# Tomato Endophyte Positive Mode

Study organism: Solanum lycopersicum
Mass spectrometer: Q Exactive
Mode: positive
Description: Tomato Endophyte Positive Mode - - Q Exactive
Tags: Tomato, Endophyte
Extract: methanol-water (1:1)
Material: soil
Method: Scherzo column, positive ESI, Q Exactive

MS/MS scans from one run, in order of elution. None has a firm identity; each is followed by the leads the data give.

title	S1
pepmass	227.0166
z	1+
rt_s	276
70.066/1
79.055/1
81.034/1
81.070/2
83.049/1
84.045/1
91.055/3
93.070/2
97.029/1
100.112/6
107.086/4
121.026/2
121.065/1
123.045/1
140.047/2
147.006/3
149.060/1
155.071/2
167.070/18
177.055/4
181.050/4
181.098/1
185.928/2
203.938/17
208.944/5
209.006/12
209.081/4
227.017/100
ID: Mass differences fit H2O to 209.006. Low-mass fragments fit 97.029 C5H5O2+.

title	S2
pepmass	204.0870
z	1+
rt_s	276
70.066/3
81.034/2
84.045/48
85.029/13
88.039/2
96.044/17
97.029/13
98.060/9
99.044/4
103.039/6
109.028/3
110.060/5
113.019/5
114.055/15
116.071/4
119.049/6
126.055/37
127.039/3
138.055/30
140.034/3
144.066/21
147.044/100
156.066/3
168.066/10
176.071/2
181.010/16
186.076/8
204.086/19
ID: The ion is C8H14NO5+. Likely class: Organooxygen compounds. Confidence 1.00.
Annotated peaks: 204.086 C8H14NO5+ (precursor); 186.076 C8H12NO4+ (loss of H2O); 168.066 C8H10NO3+ (loss of 2 H2O); 144.066 C6H10NO3+ (loss of C2H4O2); 138.055 C7H8NO2+ (loss of CH6O3); 126.055 C6H8NO2+ (loss of C2H6O3); 116.071 C5H10NO2+ (loss of C3H4O3); 114.055 C5H8NO2+ (loss of C3H6O3); 110.060 C6H8NO+ (loss of C2H6O4); 103.039 C4H7O3+; 98.060 C5H8NO+; 97.029 C5H5O2+; 96.044 C5H6NO+; 85.029 C4H5O2+; 84.045 C4H6NO+

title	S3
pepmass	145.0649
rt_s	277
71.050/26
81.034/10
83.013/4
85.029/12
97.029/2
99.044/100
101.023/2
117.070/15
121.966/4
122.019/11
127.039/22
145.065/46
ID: The ion is C10H9O+. A better scan would help confirm this. Some main peaks are unassigned, so the spectrum may be mixed.

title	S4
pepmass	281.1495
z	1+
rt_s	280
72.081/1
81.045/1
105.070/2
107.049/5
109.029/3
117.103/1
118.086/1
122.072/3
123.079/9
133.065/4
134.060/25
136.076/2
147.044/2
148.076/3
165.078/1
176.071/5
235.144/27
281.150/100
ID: Best ion formula, uncertain: C14H21N2O4+. Confidence 0.90.
Structure candidates for C14H20N2O4 [M+H]+, most likely first: 0.17 CCC(C)C(N=Cc1c(CO)cnc(C)c1O)C(=O)O; 0.03 Val-Tyr, CC(C)C(N)C(=O)NC(Cc1ccc(O)cc1)C(=O)O; 0.80 other
Annotated peaks: 281.150 C14H21N2O4+ (precursor); 235.144 C13H19N2O2+ (loss of CH2O2); 176.071 C10H10NO2+; 148.076 C9H10NO+; 147.044 C9H7O2+; 136.076 C8H10NO+; 134.060 C8H8NO+; 133.065 C9H9O+; 109.029 C6H5O2+; 107.049 C7H7O+; 105.070 C8H9+

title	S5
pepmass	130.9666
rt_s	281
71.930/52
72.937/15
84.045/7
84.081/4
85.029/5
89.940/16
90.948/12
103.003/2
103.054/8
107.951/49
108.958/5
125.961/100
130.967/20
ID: Reads as inorganic or metal-containing ion. Confidence 0.80.

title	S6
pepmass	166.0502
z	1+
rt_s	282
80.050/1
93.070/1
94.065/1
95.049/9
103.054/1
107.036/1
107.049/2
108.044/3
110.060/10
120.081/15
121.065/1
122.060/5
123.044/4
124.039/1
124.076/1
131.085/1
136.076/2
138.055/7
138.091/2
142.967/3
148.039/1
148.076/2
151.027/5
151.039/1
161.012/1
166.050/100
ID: Likely formula C8H7NO3 ([M+H]+, ion C8H8NO3+). Confidence 0.87.
Structure candidates for C8H7NO3 [M+H]+, most likely first: 0.45 Coixol, COc1ccc2nc(O)oc2c1; 0.11 5-methoxy-3H-1,3-benzoxazol-2-one, COc1ccc2oc(=O)[nH]c2c1; 0.44 other
Annotated peaks: 166.050 C8H8NO3+ (precursor); 151.027 C7H5NO3+•; 148.039 C8H6NO2+ (loss of H2O); 138.055 C7H8NO2+ (loss of CO); 123.044 C7H7O2+ (loss of HNCO); 122.060 C7H8NO+ (loss of CO2); 110.060 C6H8NO+ (loss of C2O2); 108.044 C6H6NO+ (loss of C2H2O2); 107.049 C7H7O+ (loss of CHNO2); 95.049 C6H7O+ (loss of C2HNO2); 80.050 C5H6N+ (loss of C3H2O3)

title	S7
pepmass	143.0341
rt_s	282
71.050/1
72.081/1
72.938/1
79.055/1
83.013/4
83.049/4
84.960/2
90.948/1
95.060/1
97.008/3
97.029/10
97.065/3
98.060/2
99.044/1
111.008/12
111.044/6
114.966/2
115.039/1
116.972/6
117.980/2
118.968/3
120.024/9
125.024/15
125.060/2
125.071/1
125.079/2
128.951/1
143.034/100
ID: Likely formula C6H6O4 ([M+H]+, ion C6H7O4+). Confidence 0.82.
Annotated peaks: 143.034 C6H7O4+ (precursor); 125.024 C6H5O3+ (loss of H2O); 115.039 C5H7O3+ (loss of CO); 111.008 C5H3O3+ (loss of CH4O); 99.044 C5H7O2+ (loss of CO2); 97.029 C5H5O2+ (loss of CH2O2); 83.013 C4H3O2+ (loss of C2H4O2); 71.050 C4H7O+ (loss of C2O3)

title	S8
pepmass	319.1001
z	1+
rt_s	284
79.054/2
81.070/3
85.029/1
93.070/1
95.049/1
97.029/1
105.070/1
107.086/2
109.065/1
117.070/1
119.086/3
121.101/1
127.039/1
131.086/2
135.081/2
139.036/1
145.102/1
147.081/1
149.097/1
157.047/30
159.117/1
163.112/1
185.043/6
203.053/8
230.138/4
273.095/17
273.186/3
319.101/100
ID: Likely formula C11H20O9 ([M+Na]+, ion C11H20NaO9+). A better scan would help confirm this. Confidence 0.91.
Annotated peaks: 319.101 C11H20NaO9+ (precursor); 273.095 C10H18NaO7+ (loss of CH2O2); 203.053 C6H12NaO6+; 185.043 C6H10NaO5+; 157.047 C5H10NaO4+; 135.081 C9H11O+; 131.086 C10H11+; 119.086 C9H11+; 107.086 C8H11+; 81.070 C6H9+; 79.054 C6H7+

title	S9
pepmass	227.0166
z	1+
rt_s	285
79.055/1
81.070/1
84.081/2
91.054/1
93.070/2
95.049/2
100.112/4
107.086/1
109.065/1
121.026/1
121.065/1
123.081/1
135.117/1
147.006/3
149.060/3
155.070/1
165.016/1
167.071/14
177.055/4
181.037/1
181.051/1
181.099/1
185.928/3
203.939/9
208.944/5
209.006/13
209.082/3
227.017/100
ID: Mass differences fit H2O to 209.006.

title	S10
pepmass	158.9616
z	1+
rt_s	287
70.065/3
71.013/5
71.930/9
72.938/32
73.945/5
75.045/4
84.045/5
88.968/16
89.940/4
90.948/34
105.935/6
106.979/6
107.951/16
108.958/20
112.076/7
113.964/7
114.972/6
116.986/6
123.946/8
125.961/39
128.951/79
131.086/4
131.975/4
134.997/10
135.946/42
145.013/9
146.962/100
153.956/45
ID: Reads as inorganic or metal-containing ion. Confidence 0.80.

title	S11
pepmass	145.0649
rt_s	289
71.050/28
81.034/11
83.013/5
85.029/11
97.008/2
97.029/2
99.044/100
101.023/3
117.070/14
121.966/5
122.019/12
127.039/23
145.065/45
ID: The ion is C10H9O+. A better scan would help confirm this. Some main peaks are unassigned, so the spectrum may be mixed.

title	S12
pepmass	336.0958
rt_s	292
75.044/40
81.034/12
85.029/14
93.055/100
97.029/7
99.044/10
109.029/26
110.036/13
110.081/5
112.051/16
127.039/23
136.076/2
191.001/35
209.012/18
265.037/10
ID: Tentatively O=S(=O)(O)CC1OC(OCC(O)CO)C(O)C(O)C1O or a related isomer (C9H18O10S, [M+NH4]+). Confidence 0.68.
Structure candidates for C9H18O10S [M+NH4]+, most likely first: 0.68 O=S(=O)(O)CC1OC(OCC(O)CO)C(O)C(O)C1O; 0.09 O=S(=O)(O)CC1OC(OC(CO)CO)C(O)C(O)C1O; 0.23 other
Annotated peaks: 265.037 C9H13O7S+ (loss of H9NO3); 209.012 C6H9O6S+; 191.001 C6H7O5S+; 127.039 C6H7O3+; 110.036 C6H6O2+•; 109.029 C6H5O2+; 99.044 C5H7O2+; 97.029 C5H5O2+; 93.055 C3H9O3+; 85.029 C4H5O2+; 81.034 C5H5O+; 75.044 C3H7O2+

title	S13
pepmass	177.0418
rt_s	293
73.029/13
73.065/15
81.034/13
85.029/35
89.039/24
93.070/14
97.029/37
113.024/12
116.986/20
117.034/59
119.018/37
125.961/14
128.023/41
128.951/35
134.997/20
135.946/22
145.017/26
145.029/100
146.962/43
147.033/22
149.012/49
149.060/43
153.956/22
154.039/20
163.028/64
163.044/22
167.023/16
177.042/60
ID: Low-mass fragments fit 113.024 C5H5O3+, 97.029 C5H5O2+, 85.029 C4H5O2+, 81.034 C5H5O+, 73.065 C4H9O+, 73.029 C3H5O2+.

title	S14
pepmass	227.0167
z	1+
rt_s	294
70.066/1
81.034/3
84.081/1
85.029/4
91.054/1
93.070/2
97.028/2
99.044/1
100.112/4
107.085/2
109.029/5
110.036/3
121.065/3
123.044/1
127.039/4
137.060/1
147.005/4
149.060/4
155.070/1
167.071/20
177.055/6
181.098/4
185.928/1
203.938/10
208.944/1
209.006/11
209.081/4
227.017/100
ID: Mass differences fit H2O to 209.006. Low-mass fragments fit 127.039 C6H7O3+, 99.044 C5H7O2+, 97.028 C5H5O2+, 85.029 C4H5O2+.

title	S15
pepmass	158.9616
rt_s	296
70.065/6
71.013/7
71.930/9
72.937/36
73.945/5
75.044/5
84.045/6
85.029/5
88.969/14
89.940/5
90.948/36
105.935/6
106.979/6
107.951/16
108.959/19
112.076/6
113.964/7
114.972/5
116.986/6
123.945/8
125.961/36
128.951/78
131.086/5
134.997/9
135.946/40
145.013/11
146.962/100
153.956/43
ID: Reads as inorganic or metal-containing ion. Confidence 0.80.
